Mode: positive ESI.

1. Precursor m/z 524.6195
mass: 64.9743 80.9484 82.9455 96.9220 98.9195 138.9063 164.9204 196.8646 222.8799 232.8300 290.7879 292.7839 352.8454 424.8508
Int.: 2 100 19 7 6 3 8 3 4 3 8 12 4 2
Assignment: Likely inorganic or metal-containing ion. Retention time: 42 s.

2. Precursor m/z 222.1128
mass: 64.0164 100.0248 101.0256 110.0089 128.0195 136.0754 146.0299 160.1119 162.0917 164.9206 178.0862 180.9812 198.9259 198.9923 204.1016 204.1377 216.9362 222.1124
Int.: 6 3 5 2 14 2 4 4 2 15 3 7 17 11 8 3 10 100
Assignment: Mass differences fit C2H4O2 to 162.0917. Retention time: 50 s.

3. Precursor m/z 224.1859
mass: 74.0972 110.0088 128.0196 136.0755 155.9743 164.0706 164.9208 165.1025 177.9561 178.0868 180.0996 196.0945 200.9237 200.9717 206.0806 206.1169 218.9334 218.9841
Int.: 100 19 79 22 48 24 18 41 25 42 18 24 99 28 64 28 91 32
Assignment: Not annotated. Retention time: 57 s.

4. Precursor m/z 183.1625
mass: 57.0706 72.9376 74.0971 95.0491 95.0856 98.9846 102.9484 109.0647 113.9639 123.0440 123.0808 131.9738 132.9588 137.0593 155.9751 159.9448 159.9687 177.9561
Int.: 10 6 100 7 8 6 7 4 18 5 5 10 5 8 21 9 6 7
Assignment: Small ions: 74.0971 C4H12N+. Retention time: 70 s.

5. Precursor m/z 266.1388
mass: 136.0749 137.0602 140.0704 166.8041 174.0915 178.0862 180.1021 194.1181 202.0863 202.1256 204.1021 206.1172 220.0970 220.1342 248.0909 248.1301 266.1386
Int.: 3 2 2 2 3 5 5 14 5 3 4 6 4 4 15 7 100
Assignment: Composition C14H20NO4+; not identified further. Retention time: 72 s.
Assigned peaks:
  266.1386: C14H20NO4+ (precursor)
  220.1342: C13H18NO2+ loss of CH2O2
  220.0970: C12H14NO3+ loss of C2H6O
  206.1172: C12H16NO2+ loss of C2H4O2
  204.1021: C12H14NO2+ loss of C2H6O2
  202.0863: C12H12NO2+ loss of C2H8O2
  194.1181: C11H16NO2+ loss of C3H4O2
  180.1021: C10H14NO2+ loss of C4H6O2
  178.0862: C10H12NO2+ loss of C4H8O2
  174.0915: C11H12NO+ loss of C3H8O3
  140.0704: C7H10NO2+ loss of C7H10O2
  137.0602: C8H9O2+ loss of C6H11NO2

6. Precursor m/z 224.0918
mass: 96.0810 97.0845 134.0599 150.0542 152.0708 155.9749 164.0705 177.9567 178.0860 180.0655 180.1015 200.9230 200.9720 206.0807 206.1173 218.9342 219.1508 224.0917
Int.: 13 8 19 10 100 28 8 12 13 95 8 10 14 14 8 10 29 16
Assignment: Composition C11H14NO4+; not identified further. A better scan would help confirm this. Retention time: 80 s.
Assigned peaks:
  224.0917: C11H14NO4+ (precursor)
  180.0655: C9H10NO3+ loss of C2H4O
  178.0860: C10H12NO2+ loss of CH2O2
  164.0705: C9H10NO2+ loss of C2H4O2
  152.0708: C8H10NO2+ loss of C3H4O2
  134.0599: C8H8NO+ loss of C3H6O3
  96.0810: C6H10N+ loss of C5H4O4

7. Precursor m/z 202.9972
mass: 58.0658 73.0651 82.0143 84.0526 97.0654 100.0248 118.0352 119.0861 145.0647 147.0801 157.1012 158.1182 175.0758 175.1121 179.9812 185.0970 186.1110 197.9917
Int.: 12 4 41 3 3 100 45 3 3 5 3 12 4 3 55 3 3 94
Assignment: Likely magnesium adduct ion: MgC4H7N2O4S+. Retention time: 91 s.

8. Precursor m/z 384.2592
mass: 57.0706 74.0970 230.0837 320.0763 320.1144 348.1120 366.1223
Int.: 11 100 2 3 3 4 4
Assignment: Small ions: 74.0970 C4H12N+. Tentative formulas, best first: C17H38NO8+ (score 0.47, explains 45%). Retention time: 92 s.

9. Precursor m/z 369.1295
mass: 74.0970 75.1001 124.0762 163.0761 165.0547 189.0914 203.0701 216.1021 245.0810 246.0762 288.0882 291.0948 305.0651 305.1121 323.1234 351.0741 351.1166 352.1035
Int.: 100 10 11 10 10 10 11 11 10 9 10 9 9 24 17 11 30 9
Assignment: Best ion formula, uncertain: C16H21N2O8+. This ion alone may not settle the call. Retention time: 95 s.
Assigned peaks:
  352.1035: C16H18NO8+ loss of NH3
  305.1121: C12H19NO8+•
  288.0882: C15H14NO5+ loss of CH7NO3
  246.0762: C13H12NO4+ loss of C3H9NO4
  245.0810: C14H13O4+ loss of C2H8N2O4
  216.1021: C13H14NO2+ loss of C3H7NO6
  203.0701: C12H11O3+ loss of C4H10N2O5
  189.0914: C12H13O2+ loss of C4H8N2O6
  165.0547: C9H9O3+
  163.0761: C10H11O2+
  124.0762: C7H10NO+
  74.0970: C4H12N+

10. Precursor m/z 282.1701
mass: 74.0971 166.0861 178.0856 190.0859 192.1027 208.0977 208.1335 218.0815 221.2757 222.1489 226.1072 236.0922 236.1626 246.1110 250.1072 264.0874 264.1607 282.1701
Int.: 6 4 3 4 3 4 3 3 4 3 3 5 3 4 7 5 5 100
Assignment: Best ion formula, uncertain: C15H24NO4+. Retention time: 102 s.

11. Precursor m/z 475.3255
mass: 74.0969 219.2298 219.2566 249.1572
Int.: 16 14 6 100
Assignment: Best ion formula, uncertain: C24H44N4NaO4+. This ion alone may not settle the call. Retention time: 135 s.
Assigned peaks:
  74.0969: C4H12N+

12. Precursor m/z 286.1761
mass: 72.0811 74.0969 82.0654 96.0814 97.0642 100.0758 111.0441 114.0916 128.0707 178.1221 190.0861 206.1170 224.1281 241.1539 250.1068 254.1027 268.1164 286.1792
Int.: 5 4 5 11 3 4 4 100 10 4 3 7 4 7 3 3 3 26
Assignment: Composition C13H24N3O4+; not identified further. A better scan would help confirm this. Retention time: 141 s.
Assigned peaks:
  286.1792: C13H24N3O4+ (precursor)
  128.0707: C6H10NO2+ loss of C7H14N2O2
  114.0916: C6H12NO+ loss of C7H12N2O3
  100.0758: C5H10NO+ loss of C8H14N2O3
  96.0814: C6H10N+ loss of C7H14N2O4
  82.0654: C5H8N+
  72.0811: C4H10N+

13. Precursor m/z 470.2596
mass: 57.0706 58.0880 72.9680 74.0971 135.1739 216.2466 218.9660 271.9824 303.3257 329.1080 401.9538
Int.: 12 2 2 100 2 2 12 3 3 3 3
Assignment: Small ions: 74.0971 C4H12N+. Tentative formulas, best first: C20H40NO11+ (score 0.33, explains 39%). Retention time: 141 s.

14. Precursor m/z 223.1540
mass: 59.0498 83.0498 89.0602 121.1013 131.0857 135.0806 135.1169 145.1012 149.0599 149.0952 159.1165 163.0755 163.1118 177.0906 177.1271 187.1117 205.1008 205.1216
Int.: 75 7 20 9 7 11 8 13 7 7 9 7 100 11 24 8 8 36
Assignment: Composition C10H23O5+; not identified further. A better scan would help confirm this. Retention time: 145 s.

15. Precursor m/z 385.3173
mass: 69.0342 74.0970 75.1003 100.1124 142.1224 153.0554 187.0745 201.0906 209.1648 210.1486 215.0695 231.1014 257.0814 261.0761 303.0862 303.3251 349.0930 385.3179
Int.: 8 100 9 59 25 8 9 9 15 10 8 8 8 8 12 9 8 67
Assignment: C20H41N4O3+; most likely C20H40N4O3 as [M+H]+. No structure assigned. A better scan would help confirm this. Retention time: 146 s.
Assigned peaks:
  385.3179: C20H41N4O3+ (precursor)
  210.1486: C12H20NO2+ loss of C8H21N3O
  209.1648: C12H21N2O+ loss of C8H20N2O2
  153.0554: C8H9O3+
  142.1224: C8H16NO+
  100.1124: C6H14N+
  74.0970: C4H12N+
  69.0342: C4H5O+

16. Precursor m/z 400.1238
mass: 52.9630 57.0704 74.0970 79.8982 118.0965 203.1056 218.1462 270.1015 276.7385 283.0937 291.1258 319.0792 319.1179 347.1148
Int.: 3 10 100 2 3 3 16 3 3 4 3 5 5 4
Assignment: Small ions: 74.0970 C4H12N+, 57.0704 C4H9+. Retention time: 148 s.

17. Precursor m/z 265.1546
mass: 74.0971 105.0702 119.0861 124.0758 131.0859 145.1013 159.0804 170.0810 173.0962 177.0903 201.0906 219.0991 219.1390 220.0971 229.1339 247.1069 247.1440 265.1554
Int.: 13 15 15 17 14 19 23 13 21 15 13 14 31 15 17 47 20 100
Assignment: Best ion formula, uncertain: C14H21N2O3+. Retention time: 152 s.
Assigned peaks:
  265.1554: C14H21N2O3+ (precursor)
  247.1440: C14H19N2O2+ loss of H2O
  229.1339: C14H17N2O+ loss of 2 H2O
  220.0971: C12H14NO3+ loss of C2H7N
  173.0962: C12H13O+ loss of C2H8N2O2
  170.0810: C8H12NO3+ loss of C6H9N
  159.0804: C11H11O+ loss of C3H10N2O2
  145.1013: C11H13+ loss of C3H8N2O3
  131.0859: C10H11+ loss of C4H10N2O3
  124.0758: C7H10NO+ loss of C7H11NO2
  119.0861: C9H11+ loss of C5H10N2O3
  105.0702: C8H9+ loss of C6H12N2O3
  74.0971: C4H12N+ loss of C10H9NO3

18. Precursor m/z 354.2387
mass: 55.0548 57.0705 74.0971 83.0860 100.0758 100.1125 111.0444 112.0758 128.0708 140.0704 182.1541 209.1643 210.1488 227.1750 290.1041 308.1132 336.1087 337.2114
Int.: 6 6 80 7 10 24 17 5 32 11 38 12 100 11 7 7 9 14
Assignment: C18H32N3O4+; most likely C18H31N3O4 as [M+H]+. No structure assigned. Retention time: 167 s.
Ranked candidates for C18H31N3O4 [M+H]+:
  0.11 O=C1CCCCC(=O)NC(=O)CCCCC(=O)NCCCCCCN1 (in silico)
  0.89 other
Assigned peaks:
  210.1488: C12H20NO2+ loss of C6H12N2O2
  182.1541: C11H20NO+ loss of C7H12N2O3
  140.0704: C7H10NO2+
  128.0708: C6H10NO2+
  112.0758: C6H10NO+
  111.0444: C6H7O2+
  100.1125: C6H14N+
  100.0758: C5H10NO+
  83.0860: C6H11+
  74.0971: C4H12N+
  57.0705: C4H9+
  55.0548: C4H7+

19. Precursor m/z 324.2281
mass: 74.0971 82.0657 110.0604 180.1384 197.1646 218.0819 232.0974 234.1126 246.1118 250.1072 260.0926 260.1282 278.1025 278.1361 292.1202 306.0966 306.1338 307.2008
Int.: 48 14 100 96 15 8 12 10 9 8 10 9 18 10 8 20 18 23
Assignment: Best ion formula, uncertain: C17H30N3O3+. Retention time: 182 s.
Assigned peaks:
  197.1646: C11H21N2O+ loss of C6H9NO2
  180.1384: C11H18NO+ loss of C6H12N2O2
  110.0604: C6H8NO+
  82.0657: C5H8N+
  74.0971: C4H12N+

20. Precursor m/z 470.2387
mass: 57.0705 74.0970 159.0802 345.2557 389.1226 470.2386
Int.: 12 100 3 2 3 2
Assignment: Small ions: 74.0970 C4H12N+, 57.0705 C4H9+. Tentative formulas, best first: C23H36NO9+ (score 0.56, explains 73%). Retention time: 189 s.

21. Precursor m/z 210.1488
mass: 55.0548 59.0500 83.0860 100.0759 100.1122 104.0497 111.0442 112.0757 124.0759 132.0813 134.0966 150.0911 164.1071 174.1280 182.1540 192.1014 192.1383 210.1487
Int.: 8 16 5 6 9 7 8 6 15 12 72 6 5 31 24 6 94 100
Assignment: Tentatively 1-[N-(2-hydroxypropyl)anilino]propan-2-ol, CC(O)CN(CC(C)O)c1ccccc1 (C12H19NO2, [M+H]+). Retention time: 199 s.
Ranked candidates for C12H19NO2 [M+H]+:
  0.67 1-[N-(2-hydroxypropyl)anilino]propan-2-ol, CC(O)CN(CC(C)O)c1ccccc1
  0.04 1-[2-(2-hydroxypropylamino)phenyl]propan-2-ol, CC(O)CNc1ccccc1CC(C)O
  0.29 other
Assigned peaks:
  210.1487: C12H20NO2+ (precursor)
  192.1383: C12H18NO+ loss of H2O
  182.1540: C11H20NO+ loss of CO
  174.1280: C12H16N+ loss of 2 H2O
  164.1071: C10H14NO+ loss of C2H6O
  150.0911: C9H12NO+ loss of C3H8O
  134.0966: C9H12N+ loss of C3H8O2
  132.0813: C9H10N+ loss of C3H10O2
  124.0759: C7H10NO+ loss of C5H10O
  112.0757: C6H10NO+ loss of C6H10O
  111.0442: C6H7O2+ loss of C6H13N
  104.0497: C7H6N+ loss of C5H14O2
  100.1122: C6H14N+ loss of C6H6O2
  100.0759: C5H10NO+ loss of C7H10O
  83.0860: C6H11+ loss of C6H9NO2
  59.0500: C3H7O+ loss of C9H13NO
  55.0548: C4H7+ loss of C8H13NO2

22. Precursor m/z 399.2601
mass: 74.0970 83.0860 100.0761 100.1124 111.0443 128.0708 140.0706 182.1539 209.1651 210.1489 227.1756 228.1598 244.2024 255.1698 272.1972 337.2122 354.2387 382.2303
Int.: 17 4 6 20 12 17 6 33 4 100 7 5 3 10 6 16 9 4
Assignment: C19H35N4O5+; most likely C19H34N4O5 as [M+H]+. No structure assigned. Retention time: 203 s.
Assigned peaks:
  337.2122: C18H29N2O4+ loss of CH6N2O
  272.1972: C13H26N3O3+ loss of C6H9NO2
  228.1598: C12H22NO3+ loss of C7H13N3O2
  227.1756: C12H23N2O2+ loss of C7H12N2O3
  210.1489: C12H20NO2+ loss of C7H15N3O3
  209.1651: C12H21N2O+ loss of C7H14N2O4
  182.1539: C11H20NO+
  140.0706: C7H10NO2+
  128.0708: C6H10NO2+
  111.0443: C6H7O2+
  100.1124: C6H14N+
  100.0761: C5H10NO+
  83.0860: C6H11+
  74.0970: C4H12N+

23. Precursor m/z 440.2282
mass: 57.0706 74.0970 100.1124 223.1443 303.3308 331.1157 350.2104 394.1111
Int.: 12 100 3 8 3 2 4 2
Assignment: Small ions: 74.0970 C4H12N+. Tentative formulas, best first: C22H34NO8+ (score 0.32, explains 55%). Retention time: 204 s.

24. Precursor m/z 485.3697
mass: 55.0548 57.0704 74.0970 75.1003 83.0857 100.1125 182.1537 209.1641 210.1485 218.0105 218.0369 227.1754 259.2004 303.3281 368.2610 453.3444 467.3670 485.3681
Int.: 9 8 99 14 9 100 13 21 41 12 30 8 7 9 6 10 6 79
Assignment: Mass differences fit CH4O to 453.3444. Small ions: 100.1125 C6H14N+, 83.0857 C6H11+, 74.0970 C4H12N+, 57.0704 C4H9+, 55.0548 C4H7+. Tentative formulas, best first: C25H49N4O5+ (score 0.14, explains 63%). Retention time: 212 s.

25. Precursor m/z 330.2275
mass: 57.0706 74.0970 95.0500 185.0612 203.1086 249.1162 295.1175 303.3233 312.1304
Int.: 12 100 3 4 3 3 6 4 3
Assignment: Best ion formula, uncertain: C17H32NO5+. Retention time: 225 s.
Assigned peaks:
  74.0970: C4H12N+
  57.0706: C4H9+

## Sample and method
Source given for the study: environmental samples
Instrument: Q Exactive
Setting: CTD cast seawater
Material: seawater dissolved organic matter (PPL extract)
Method: LC-MS/MS positive mode, Q Exactive
Dataset: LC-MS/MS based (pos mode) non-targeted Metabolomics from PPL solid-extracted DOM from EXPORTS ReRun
